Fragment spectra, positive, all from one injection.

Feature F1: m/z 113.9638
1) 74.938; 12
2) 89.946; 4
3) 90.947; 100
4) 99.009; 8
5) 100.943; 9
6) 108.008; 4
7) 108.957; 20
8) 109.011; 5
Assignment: Likely inorganic or metal-containing ion. It comes off at 543 s.

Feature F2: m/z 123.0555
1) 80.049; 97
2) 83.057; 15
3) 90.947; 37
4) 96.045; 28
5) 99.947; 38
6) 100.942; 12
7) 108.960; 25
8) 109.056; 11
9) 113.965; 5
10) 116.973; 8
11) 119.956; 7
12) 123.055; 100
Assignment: Composition C6H7N2O+; not identified further. A better scan would help confirm this. It comes off at 539 s.

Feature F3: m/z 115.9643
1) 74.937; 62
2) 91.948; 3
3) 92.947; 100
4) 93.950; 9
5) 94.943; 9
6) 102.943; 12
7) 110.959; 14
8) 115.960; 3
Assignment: Likely inorganic or metal-containing ion. It comes off at 541 s.

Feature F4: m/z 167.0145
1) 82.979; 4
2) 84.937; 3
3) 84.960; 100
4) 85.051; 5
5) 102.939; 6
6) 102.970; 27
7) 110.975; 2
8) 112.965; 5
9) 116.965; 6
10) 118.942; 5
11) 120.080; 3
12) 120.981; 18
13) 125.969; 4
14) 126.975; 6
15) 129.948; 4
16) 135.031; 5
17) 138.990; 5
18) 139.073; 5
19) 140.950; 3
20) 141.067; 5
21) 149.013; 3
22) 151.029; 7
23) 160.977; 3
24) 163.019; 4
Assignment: Likely inorganic or metal-containing ion. A better scan would help confirm this. It comes off at 545 s.

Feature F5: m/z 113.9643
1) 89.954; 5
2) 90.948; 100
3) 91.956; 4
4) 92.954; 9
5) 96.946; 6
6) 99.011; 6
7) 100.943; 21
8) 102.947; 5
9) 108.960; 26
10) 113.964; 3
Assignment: Likely iron adduct ion: FeC2H4NO+. It comes off at 545 s.

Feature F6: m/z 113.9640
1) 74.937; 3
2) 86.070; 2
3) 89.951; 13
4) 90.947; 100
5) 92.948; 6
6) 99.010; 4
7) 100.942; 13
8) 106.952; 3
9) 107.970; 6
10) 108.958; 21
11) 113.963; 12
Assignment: Likely iron adduct ion: FeC2H4NO+. It comes off at 544 s.

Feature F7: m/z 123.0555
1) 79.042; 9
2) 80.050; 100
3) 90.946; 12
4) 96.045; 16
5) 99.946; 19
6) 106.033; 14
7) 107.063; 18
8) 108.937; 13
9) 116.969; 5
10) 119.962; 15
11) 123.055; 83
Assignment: [M+H]+ of C6H6N2O, probably Nicotinamide, NC(=O)c1cccnc1. Likely class: Pyridines and derivatives. A better scan would help confirm this. It comes off at 538 s.
Peak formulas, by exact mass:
- 80.050 C5H6N+ loss of HNCO
- 96.045 C5H6NO+ loss of HCN
- 123.055 precursor
Structure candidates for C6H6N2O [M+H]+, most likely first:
- Nicotinamide, NC(=O)c1cccnc1: 0.88
- other: 0.12

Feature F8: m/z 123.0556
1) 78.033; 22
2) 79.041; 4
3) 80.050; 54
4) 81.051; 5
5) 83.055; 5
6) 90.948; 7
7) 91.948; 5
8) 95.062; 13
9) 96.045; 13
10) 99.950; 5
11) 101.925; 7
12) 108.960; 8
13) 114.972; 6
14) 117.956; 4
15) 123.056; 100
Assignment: [M+H]+ of C6H6N2O, probably Nicotinamide, NC(=O)c1cccnc1. Likely class: Pyridines and derivatives. A better scan would help confirm this. It comes off at 541 s.
Peak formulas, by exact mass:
- 78.033 C5H4N+ loss of CH3NO
- 80.050 C5H6N+ loss of HNCO
- 95.062 C5H7N2+ loss of CO
- 96.045 C5H6NO+ loss of HCN
- 123.056 precursor
Structure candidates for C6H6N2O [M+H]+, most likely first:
- Nicotinamide, NC(=O)c1cccnc1: 0.89
- other: 0.11

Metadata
Organism: Mus musculus
Instrument: maXis
Material: heart tissue
Health: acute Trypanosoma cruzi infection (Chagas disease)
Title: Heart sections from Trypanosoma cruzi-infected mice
